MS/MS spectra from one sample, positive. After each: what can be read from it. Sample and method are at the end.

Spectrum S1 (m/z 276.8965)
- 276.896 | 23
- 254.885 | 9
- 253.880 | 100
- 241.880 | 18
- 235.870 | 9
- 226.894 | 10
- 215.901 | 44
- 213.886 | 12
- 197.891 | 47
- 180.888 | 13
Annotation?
Likely inorganic or metal-containing ion. It comes off at 11.5 min.

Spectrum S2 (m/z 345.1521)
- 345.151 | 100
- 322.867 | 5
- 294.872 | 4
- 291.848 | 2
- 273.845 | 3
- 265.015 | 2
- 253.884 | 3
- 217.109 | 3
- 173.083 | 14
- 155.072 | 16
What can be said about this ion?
Tentative composition C16H25O8+. Another ion of the same compound would help confirm this. It comes off at 11.5 min.
Peak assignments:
345.151 C16H25O8+ precursor
217.109 C10H17O5+

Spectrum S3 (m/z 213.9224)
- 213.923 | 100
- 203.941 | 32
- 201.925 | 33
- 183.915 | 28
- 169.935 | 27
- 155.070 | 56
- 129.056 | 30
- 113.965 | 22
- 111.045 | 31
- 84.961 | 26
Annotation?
Reads as iron adduct ion (FeC5H3N2O2Cl+). It comes off at 11.5 min.

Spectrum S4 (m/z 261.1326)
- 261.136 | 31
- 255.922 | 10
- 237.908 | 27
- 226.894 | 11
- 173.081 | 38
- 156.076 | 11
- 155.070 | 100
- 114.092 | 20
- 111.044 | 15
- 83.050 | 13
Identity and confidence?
Reads as magnesium adduct ion (MgC12H19N3O2+). It comes off at 11.5 min.

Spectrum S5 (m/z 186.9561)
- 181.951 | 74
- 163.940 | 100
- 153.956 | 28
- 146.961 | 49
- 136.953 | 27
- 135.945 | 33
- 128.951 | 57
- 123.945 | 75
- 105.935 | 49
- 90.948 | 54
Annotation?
Likely inorganic or metal-containing ion. It comes off at 11.5 min.

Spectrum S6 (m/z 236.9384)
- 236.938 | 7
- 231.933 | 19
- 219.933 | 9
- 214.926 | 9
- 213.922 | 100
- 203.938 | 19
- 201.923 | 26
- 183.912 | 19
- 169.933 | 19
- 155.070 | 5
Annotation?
Likely inorganic or metal-containing ion. It comes off at 11.5 min.

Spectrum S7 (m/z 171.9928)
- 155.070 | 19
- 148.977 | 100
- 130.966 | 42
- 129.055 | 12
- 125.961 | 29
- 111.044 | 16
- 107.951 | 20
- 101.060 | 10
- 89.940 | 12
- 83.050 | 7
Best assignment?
Likely inorganic or metal-containing ion. It comes off at 11.5 min.

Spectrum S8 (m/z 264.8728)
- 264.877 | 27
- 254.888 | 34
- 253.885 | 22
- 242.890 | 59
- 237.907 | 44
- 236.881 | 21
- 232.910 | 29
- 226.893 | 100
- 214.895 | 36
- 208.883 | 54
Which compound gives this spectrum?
Likely inorganic or metal-containing ion. It comes off at 11.5 min.

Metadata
Sample origin: Homo sapiens
Instrument: Q Exactive
Study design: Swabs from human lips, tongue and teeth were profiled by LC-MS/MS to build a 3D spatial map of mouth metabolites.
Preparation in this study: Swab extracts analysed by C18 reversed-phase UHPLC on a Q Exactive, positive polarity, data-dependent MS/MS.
Method: C18 RP-UHPLC, Q Exactive, positive mode
Material: mouth swab
Data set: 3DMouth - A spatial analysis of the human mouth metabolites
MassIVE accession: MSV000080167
